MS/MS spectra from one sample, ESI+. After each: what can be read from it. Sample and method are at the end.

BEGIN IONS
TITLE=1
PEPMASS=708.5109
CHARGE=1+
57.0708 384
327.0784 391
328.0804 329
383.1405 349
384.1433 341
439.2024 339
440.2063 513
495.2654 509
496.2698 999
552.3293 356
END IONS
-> No annotation. It comes off at 19.9 min.

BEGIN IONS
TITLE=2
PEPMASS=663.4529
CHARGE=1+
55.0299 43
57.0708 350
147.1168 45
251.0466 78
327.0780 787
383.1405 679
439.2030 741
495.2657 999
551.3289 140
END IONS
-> The ion is C42H64O4P+. It comes off at 20.1 min.

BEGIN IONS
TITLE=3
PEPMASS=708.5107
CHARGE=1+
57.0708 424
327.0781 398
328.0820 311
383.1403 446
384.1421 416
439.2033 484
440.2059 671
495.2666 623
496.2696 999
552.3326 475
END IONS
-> Unknown. It comes off at 20.3 min.

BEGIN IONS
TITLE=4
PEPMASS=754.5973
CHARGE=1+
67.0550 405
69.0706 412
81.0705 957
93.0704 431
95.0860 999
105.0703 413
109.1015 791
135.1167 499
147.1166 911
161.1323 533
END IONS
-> Small ions: 109.1015 C8H13+, 105.0703 C8H9+, 95.0860 C7H11+, 93.0704 C7H9+, 81.0705 C6H9+, 69.0706 C5H9+, 67.0550 C5H7+. It comes off at 20.4 min.

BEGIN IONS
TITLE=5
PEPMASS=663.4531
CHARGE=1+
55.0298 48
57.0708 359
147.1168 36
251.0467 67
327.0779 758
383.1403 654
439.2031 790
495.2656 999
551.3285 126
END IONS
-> The ion is C42H64O4P+. It comes off at 20.3 min.

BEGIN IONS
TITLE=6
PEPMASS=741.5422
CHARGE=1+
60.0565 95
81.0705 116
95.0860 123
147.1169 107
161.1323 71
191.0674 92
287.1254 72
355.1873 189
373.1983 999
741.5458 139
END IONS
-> Small ions: 95.0860 C7H11+, 81.0705 C6H9+. It comes off at 20.2 min.

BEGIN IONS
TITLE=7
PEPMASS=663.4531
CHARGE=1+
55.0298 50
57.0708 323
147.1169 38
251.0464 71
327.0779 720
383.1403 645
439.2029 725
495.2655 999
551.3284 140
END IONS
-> The ion is C42H64O4P+. It comes off at 20.2 min.

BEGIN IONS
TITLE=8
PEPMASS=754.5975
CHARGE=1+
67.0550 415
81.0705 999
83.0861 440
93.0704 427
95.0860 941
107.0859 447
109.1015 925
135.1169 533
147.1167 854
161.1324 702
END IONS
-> Ranked ion formulas (unconfirmed): C47H80NO6+ (71% of fragment height). If C47H80NO6+: fragments: 109.1015 C8H13+, 107.0859 C8H11+, 95.0860 C7H11+, 93.0704 C7H9+, 83.0861 C6H11+, 81.0705 C6H9+, 67.0550 C5H7+. It comes off at 20.5 min.

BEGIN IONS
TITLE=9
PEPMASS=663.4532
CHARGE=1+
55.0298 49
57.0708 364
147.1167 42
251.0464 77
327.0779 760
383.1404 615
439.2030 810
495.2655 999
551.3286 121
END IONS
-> The ion is C42H64O4P+. It comes off at 19.8 min.

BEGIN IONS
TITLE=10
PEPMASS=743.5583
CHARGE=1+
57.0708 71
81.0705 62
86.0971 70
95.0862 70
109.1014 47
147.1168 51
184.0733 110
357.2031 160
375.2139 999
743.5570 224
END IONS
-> Small ions: 95.0862 C7H11+, 86.0971 C5H12N+, 81.0705 C6H9+. It comes off at 20.0 min.

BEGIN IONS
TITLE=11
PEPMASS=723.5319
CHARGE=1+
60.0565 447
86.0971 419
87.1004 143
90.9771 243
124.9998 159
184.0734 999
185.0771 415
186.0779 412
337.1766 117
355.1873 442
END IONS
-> Small ions: 86.0971 C5H12N+. It comes off at 19.9 min.

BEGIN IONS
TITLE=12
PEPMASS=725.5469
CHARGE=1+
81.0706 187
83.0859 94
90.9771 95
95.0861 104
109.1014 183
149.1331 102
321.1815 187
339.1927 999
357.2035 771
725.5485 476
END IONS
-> The ion is C40H79NaO7P+. Another ion of the same compound would help confirm this. It comes off at 20.0 min.

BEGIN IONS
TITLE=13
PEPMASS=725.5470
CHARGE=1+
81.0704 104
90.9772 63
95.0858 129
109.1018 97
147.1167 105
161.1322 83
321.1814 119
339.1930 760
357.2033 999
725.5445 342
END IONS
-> The ion is C40H79NaO7P+. Another ion of the same compound would help confirm this. It comes off at 20.2 min.

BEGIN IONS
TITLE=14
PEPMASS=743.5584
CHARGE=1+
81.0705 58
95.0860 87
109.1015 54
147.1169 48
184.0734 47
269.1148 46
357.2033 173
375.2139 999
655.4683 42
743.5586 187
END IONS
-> Small ions: 109.1015 C8H13+, 95.0860 C7H11+, 81.0705 C6H9+. It comes off at 20.4 min.

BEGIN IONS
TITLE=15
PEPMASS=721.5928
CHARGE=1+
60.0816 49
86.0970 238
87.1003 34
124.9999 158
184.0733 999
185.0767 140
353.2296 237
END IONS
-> The ion is C40H83NO7P+. The selected precursor is its M+1 isotope peak. (p = 0.98). It comes off at 20.3 min.

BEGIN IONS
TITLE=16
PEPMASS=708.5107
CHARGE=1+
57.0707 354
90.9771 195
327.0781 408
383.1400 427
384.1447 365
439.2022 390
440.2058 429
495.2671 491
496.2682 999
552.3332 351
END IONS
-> No confident match or formula. It comes off at 20.0 min.

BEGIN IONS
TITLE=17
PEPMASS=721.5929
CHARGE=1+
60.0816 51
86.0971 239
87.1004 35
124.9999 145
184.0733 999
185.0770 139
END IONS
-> The ion is C40H83NO7P+. The selected precursor is its M+1 isotope peak. (p = 0.98). It comes off at 20.2 min.

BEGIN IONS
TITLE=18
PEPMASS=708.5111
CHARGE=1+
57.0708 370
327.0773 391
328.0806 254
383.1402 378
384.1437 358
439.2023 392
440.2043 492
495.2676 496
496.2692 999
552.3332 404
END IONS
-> Unknown. It comes off at 19.9 min.

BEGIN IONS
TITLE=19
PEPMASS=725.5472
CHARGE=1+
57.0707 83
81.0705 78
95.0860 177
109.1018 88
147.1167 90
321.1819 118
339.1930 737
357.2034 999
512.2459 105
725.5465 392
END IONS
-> Tentative composition C40H79NaO7P+. Another ion of the same compound would help confirm this. It comes off at 20.3 min.

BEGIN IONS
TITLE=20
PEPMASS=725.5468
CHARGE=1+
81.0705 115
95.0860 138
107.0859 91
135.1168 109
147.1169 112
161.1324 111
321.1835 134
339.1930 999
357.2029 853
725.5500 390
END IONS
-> Tentative composition C40H79NaO7P+. Another ion of the same compound would help confirm this. It comes off at 20.1 min.

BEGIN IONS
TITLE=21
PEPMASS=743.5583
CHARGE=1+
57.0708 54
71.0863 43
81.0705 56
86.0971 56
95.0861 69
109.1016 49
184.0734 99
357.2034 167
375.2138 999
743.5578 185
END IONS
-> Small ions: 95.0861 C7H11+, 86.0971 C5H12N+, 81.0705 C6H9+. It comes off at 20.1 min.

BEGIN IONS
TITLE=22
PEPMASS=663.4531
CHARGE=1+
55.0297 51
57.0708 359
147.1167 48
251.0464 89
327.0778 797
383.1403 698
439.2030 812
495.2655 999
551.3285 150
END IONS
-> The ion is C42H64O4P+. It comes off at 20.5 min.

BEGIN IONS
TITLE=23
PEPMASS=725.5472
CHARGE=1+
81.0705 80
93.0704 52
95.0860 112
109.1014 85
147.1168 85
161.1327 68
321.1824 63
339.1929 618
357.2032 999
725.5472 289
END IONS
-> Tentative composition C40H79NaO7P+. Another ion of the same compound would help confirm this. It comes off at 20.3 min.

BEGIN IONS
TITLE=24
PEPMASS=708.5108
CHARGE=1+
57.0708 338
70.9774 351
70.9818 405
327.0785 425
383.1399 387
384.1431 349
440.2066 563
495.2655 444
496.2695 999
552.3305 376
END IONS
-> Not annotated. It comes off at 20.2 min.

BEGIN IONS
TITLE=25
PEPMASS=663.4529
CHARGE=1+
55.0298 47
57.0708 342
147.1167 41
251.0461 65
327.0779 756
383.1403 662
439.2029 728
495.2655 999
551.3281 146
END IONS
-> The ion is C42H64O4P+. It comes off at 19.9 min.

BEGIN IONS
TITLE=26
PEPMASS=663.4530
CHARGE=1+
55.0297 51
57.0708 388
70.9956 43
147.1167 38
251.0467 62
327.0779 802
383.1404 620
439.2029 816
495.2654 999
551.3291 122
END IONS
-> The ion is C42H64O4P+. It comes off at 20.0 min.

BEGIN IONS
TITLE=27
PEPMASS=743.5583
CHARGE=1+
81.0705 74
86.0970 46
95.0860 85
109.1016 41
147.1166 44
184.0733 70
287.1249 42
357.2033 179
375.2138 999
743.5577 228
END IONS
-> Small ions: 95.0860 C7H11+, 81.0705 C6H9+. It comes off at 20.3 min.

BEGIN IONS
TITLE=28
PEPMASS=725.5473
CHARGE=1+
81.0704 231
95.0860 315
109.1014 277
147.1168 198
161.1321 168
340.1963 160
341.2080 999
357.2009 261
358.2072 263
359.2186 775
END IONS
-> Small ions: 109.1014 C8H13+, 95.0860 C7H11+, 81.0704 C6H9+. It comes off at 20.3 min.

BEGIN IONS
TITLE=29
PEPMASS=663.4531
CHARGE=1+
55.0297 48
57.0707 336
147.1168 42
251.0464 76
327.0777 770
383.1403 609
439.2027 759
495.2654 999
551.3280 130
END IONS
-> Tentative composition C42H64O4P+. This spectrum alone may not be enough to confirm it. It comes off at 20.4 min.

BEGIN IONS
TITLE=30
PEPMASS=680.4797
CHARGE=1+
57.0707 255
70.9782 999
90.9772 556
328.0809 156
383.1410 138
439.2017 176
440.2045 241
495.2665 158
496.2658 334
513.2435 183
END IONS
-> The ion is C42H67NO4P+. Another ion of the same compound would help confirm this. Some main peaks are unassigned, so the spectrum may be mixed. It comes off at 20.4 min.

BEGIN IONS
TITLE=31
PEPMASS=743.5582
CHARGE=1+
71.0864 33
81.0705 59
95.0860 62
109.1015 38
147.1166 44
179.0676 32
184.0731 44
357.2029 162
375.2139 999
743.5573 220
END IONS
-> Small ions: 95.0860 C7H11+, 81.0705 C6H9+. It comes off at 20.2 min.

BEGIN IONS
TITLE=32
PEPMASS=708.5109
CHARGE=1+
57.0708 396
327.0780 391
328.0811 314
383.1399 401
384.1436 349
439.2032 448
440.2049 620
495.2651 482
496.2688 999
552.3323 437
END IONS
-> No annotation. It comes off at 20.1 min.

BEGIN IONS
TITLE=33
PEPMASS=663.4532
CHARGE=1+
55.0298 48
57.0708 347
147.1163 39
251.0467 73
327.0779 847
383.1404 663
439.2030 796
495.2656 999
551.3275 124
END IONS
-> The ion is C42H64O4P+. It comes off at 20.2 min.

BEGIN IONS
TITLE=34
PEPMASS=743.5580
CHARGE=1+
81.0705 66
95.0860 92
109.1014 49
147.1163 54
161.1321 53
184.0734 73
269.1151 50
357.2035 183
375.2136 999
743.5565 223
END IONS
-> Small ions: 95.0860 C7H11+, 81.0705 C6H9+. It comes off at 20.4 min.

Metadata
Species named by the depositors: Homo sapiens
Instrument: Q Exactive Plus
Study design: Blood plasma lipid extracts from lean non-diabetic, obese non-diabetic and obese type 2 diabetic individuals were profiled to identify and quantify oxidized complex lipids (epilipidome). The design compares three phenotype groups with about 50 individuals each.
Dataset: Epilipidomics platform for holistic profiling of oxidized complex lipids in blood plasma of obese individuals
